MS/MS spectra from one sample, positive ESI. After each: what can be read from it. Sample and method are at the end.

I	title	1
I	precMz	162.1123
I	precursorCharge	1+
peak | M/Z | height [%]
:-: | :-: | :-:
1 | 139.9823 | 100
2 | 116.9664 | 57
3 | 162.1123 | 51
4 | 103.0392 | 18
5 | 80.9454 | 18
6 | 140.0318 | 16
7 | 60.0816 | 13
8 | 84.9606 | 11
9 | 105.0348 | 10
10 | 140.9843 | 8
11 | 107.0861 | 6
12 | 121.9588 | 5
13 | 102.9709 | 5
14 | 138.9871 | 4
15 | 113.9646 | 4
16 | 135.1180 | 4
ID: Ion formula C7H16NO3+; adduct and structure open. Some main peaks are unassigned, so the spectrum may be mixed. Elutes at 4.0 min.

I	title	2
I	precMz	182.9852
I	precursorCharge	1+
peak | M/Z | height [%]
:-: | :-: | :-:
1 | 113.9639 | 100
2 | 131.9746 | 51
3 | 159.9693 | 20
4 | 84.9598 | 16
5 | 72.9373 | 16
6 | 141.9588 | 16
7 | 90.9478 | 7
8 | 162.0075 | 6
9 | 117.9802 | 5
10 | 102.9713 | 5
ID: Likely inorganic or metal-containing ion. Elutes at 3.8 min.

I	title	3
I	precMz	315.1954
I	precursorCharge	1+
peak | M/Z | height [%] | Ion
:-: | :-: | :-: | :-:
1 | 85.0285 | 100 | C4H5O2+
2 | 60.0817 | 12 | 
3 | 145.1035 | 10 | 
4 | 297.1278 | 10 | 
5 | 255.1173 | 10 | 
6 | 297.1870 | 8 | C20H25O2+ loss of H2O
7 | 86.0322 | 7 | 
8 | 153.1289 | 5 | 
9 | 255.1621 | 4 | 
10 | 81.0705 | 4 | C6H9+
11 | 250.9430 | 4 | 
12 | 257.1775 | 4 | 
ID: Ion formula C20H27O3+; adduct and structure open. A better scan would help confirm this. Elutes at 3.9 min.
Possible structures for C20H28O4 [M+H-H2O]+ (probability): CC(C)(O)c1ccc2c(c1)C(O)CC1C(C)(C(=O)O)CCCC21C (0.16); CC(C)(O)c1ccc2c(c1)CCC1C(C)(C(=O)O)CCC(O)C21C (0.03); not listed (0.81)

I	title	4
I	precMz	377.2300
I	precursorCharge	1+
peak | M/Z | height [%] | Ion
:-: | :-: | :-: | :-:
1 | 377.2299 | 100 | C20H34NaO5+ (precursor)
2 | 359.2192 | 14 | C20H32NaO4+ loss of H2O
3 | 360.2228 | 4 | 
4 | 315.1960 | 1 | 
5 | 279.2372 | 1 | 
ID: [M+Na]+ of C20H34O5; best candidate, uncertain: dinoprost, CCCCCC(O)C=CC1C(O)CC(O)C1CC=CCCCC(=O)O. Elutes at 3.9 min.
Possible structures for C20H34O5 [M+Na]+ (probability): dinoprost, CCCCCC(O)C=CC1C(O)CC(O)C1CC=CCCCC(=O)O (0.68); 5-F2c-IsoP, CCCCCC=CCC1C(O)CC(O)C1C=CC(O)CCCC(=O)O (0.05); CCCCCC1C(=O)CC(O)C1C=CC(O)CCCCCCC(=O)O (0.04); CCC(O)C=CC1C(O)CC(O)C1CC=CCCCCCCC(=O)O (0.04); not listed (0.19)

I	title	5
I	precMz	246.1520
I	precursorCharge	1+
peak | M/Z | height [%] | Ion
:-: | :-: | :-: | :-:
1 | 246.1521 | 100 | C12H24NO2S+ (precursor)
2 | 229.1258 | 84 | C12H21O2S+ loss of NH3
3 | 142.1593 | 74 | C9H20N+
4 | 124.0872 | 46 | 
5 | 81.0701 | 42 | C6H9+
6 | 200.1469 | 35 | C11H22NS+ loss of CH2O2
7 | 87.0264 | 31 | C4H7S+
8 | 69.0702 | 23 | C5H9+
9 | 67.0546 | 22 | C5H7+
10 | 76.0218 | 15 | C2H6NS+
11 | 230.1286 | 14 | 
12 | 101.0430 | 13 | C5H9S+
13 | 83.0857 | 13 | C6H11+
14 | 86.9901 | 10 | C3H3OS+
15 | 55.0548 | 10 | C4H7+
16 | 123.1173 | 9 | C9H15+
17 | 58.9954 | 9 | C2H3S+
18 | 105.0015 | 8 | C3H5O2S+
ID: [M+H]+ of C12H23NO2S; best candidate, uncertain: 2-octyl-1,3-thiazolidine-4-carboxylic acid, CCCCCCCCC1NC(C(=O)O)CS1. Class: Carboxylic acids and derivatives. Elutes at 3.8 min.
Possible structures for C12H23NO2S [M+H]+ (probability): 2-octyl-1,3-thiazolidine-4-carboxylic acid, CCCCCCCCC1NC(C(=O)O)CS1 (0.69); not listed (0.31)

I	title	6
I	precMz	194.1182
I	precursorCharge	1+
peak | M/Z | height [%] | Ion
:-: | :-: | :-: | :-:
1 | 194.1178 | 100 | C11H16NO2+ (precursor)
2 | 135.0442 | 61 | C8H7O2+ loss of C3H9N
3 | 58.0655 | 21 | C3H8N+
4 | 162.0549 | 14 | 
5 | 109.9586 | 14 | 
6 | 113.9637 | 13 | 
7 | 131.9743 | 6 | 
8 | 136.0495 | 6 | 
9 | 93.0709 | 5 | C7H9+
10 | 135.1188 | 5 | 
11 | 119.0869 | 5 | 
12 | 153.9502 | 4 | 
13 | 107.0866 | 3 | C8H11+ loss of C3H5NO2
14 | 172.9540 | 3 | 
15 | 149.9630 | 3 | 
ID: Tentative composition C11H16NO2+. Elutes at 3.9 min.
Possible structures for C11H16NO2 [M]+ (probability): (4-carboxyphenyl)methyl-trimethylazanium, C[N+](C)(C)Cc1ccc(C(=O)O)cc1 (0.26); (3-carboxyphenyl)methyl-trimethylazanium, C[N+](C)(C)Cc1cccc(C(=O)O)c1 (0.03); not listed (0.71)

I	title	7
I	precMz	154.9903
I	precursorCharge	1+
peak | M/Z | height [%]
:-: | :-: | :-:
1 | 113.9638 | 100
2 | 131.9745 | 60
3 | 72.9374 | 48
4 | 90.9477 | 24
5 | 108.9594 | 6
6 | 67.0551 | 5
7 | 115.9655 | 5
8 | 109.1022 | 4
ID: Likely inorganic or metal-containing ion. Elutes at 3.9 min.

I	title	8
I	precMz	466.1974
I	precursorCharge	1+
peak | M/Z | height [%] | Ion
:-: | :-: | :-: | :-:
1 | 466.1975 | 100 | C25H28N3O6+ (precursor)
2 | 304.1176 | 24 | C16H18NO5+
3 | 406.1780 | 19 | 
4 | 183.0421 | 18 | 
5 | 285.1241 | 17 | C16H17N2O3+
6 | 163.0888 | 17 | 
7 | 283.1431 | 14 | C17H19N2O2+
8 | 297.1269 | 12 | C22H17O+
9 | 389.1547 | 8 | 
10 | 155.0126 | 8 | 
11 | 407.1882 | 8 | 
12 | 391.1617 | 8 | 
13 | 339.2948 | 8 | 
14 | 319.1339 | 7 | C21H19O3+
15 | 271.1113 | 5 | C20H15O+
16 | 239.1208 | 4 | 
17 | 343.1344 | 4 | C23H19O3+
18 | 189.1043 | 4 | 
ID: Tentative composition C25H28N3O6+. A better scan would help confirm this. Elutes at 3.9 min.
Possible structures for C25H27N3O6 [M+H]+ (probability): C=CC1=C(C)C(=Cc2[nH]c(C=C3NC(=O)C(C)=C3CCC(=O)O)c(CCC(=O)O)c2C)NC1=O (0.22); Uroerythrin, C=CC1=C(C)C(=O)N=C1C=c1[nH]c(=Cc2[nH]c(O)c(C)c2CCC(=O)O)c(CCC(=O)O)c1C (0.21); not listed (0.57)

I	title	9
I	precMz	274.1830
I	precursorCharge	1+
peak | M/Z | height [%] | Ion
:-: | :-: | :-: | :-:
1 | 137.1327 | 100 | C10H17+
2 | 161.1325 | 57 | C12H17+
3 | 95.0855 | 41 | C7H11+
4 | 81.0700 | 38 | C6H9+
5 | 179.1432 | 36 | C12H19O+ loss of C2H9NOS
6 | 119.0858 | 15 | C9H11+
7 | 135.1167 | 12 | C10H15+
8 | 257.1567 | 12 | C14H25O2S+ loss of NH3
9 | 133.1029 | 11 | 
10 | 138.1376 | 10 | 
11 | 67.0551 | 9 | C5H7+
12 | 162.1382 | 7 | 
13 | 91.0552 | 7 | C7H7+
14 | 93.0710 | 7 | C7H9+
15 | 105.0707 | 7 | C8H9+
16 | 232.9309 | 6 | 
17 | 83.0861 | 6 | C6H11+
18 | 107.0861 | 4 | C8H11+
ID: Tentative composition C14H28NO2S+. Elutes at 3.9 min.

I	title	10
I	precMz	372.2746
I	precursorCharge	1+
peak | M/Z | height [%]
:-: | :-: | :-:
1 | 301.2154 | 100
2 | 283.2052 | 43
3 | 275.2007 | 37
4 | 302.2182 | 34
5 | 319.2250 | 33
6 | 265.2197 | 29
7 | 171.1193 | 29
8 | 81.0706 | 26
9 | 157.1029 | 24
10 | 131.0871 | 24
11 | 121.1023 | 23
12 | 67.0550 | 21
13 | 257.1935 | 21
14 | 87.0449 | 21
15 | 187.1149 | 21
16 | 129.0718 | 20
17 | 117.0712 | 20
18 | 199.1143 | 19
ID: Tentative composition C20H38NO5+. A better scan would help confirm this. Elutes at 3.9 min.

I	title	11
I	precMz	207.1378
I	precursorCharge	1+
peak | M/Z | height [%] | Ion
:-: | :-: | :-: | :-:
1 | 84.9598 | 100 | 
2 | 109.0649 | 70 | C7H9O+ loss of C6H10O
3 | 143.9970 | 53 | 
4 | 111.0806 | 50 | C7H11O+ loss of C6H8O
5 | 207.1379 | 34 | C13H19O2+ (precursor)
6 | 147.1170 | 33 | C11H15+ loss of C2H4O2
7 | 165.1274 | 28 | C11H17O+ loss of C2H2O
8 | 189.1273 | 25 | C13H17O+ loss of H2O
9 | 149.0961 | 22 | C10H13O+ loss of C3H6O
10 | 102.9701 | 20 | 
11 | 149.0604 | 19 | C9H9O2+ loss of C4H10
12 | 85.0650 | 18 | C5H9O+
13 | 121.1014 | 18 | C9H13+ loss of C4H6O2
14 | 97.0656 | 17 | C6H9O+
15 | 171.1190 | 16 | 
16 | 119.0869 | 15 | 
17 | 123.0819 | 14 | 
18 | 107.0866 | 13 | C8H11+
ID: Likely formula C13H18O2 ([M+H]+, ion C13H19O2+). Elutes at 3.8 min.

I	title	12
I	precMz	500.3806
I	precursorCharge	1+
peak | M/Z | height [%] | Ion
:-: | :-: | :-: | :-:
1 | 59.0496 | 100 | C3H7O+
2 | 117.0911 | 39 | C6H13O2+
3 | 175.1330 | 13 | C9H19O3+
4 | 57.0339 | 7 | C3H5O+
5 | 233.1779 | 5 | 
ID: Likely PPG (8), CC(O)COC(C)COC(C)COC(C)COC(C)COC(C)COC(C)COC(C)CO (C24H50O9, [M+NH4]+). Elutes at 3.9 min.
Possible structures for C24H50O9 [M+NH4]+ (probability): PPG (8), CC(O)COC(C)COC(C)COC(C)COC(C)COC(C)COC(C)COC(C)CO (0.72); CC(O)COC(C)COC(C)COC(C)COCC(C)OCC(C)OCC(C)OCC(C)O (0.06); not listed (0.22)

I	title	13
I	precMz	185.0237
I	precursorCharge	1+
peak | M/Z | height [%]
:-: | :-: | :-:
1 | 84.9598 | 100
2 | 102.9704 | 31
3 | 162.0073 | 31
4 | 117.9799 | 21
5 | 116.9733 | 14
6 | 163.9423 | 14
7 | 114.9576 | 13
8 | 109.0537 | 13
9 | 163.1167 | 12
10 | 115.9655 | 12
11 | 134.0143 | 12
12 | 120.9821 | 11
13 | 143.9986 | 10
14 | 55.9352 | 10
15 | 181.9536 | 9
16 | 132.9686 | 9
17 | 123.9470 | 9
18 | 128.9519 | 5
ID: Likely inorganic or metal-containing ion. Elutes at 3.9 min.

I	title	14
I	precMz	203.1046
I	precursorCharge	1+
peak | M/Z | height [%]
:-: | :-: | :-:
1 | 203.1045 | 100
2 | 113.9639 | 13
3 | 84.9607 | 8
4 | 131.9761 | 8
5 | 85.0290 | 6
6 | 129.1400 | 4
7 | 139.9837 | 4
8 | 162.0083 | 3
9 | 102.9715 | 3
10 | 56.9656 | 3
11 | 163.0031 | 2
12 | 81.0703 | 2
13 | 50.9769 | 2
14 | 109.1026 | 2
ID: Ion formula C11H16NaO2+; adduct and structure open. Another ion of the same compound would help confirm this. Elutes at 3.9 min.

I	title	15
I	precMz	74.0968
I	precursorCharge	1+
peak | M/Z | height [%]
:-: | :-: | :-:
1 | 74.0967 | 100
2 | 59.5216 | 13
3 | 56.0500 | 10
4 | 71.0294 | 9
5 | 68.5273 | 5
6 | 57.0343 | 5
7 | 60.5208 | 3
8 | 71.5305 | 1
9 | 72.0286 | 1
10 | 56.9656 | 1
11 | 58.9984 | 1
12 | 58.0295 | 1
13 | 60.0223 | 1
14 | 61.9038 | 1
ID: Tentative composition C4H12N+. Elutes at 3.9 min.

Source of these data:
Sample origin: Mus musculus
Instrument: Q-Exactive
Preparation in this study: Small molecules extracted from mouse lung tissue; positive mode LC-MS/MS on a Q-Exactive.
Run details: method: positive mode LC-MS/MS, Q-Exactive; material: lung tissue; genotype: LDLR knockout; medium: high-fat diet
Data set: Mouse Lung Tissue Extract
Keywords: Mouse, Lung
